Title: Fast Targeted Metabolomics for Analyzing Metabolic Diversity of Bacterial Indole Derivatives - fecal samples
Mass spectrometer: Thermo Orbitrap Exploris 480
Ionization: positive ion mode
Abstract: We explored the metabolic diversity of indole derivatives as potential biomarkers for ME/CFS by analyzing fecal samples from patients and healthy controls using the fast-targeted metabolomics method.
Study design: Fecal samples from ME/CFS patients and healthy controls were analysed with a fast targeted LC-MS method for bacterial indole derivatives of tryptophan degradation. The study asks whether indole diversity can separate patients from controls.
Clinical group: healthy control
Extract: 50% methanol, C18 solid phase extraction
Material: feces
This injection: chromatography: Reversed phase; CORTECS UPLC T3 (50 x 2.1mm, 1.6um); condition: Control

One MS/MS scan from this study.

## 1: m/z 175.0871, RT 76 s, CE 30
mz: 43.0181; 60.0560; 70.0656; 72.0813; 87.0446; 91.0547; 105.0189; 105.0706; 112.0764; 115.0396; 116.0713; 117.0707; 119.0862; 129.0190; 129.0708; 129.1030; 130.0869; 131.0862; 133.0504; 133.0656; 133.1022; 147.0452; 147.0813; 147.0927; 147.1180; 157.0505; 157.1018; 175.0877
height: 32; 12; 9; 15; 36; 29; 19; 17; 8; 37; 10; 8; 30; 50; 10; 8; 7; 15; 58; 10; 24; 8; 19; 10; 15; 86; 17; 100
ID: Composition C10H11N2O+; not identified further.
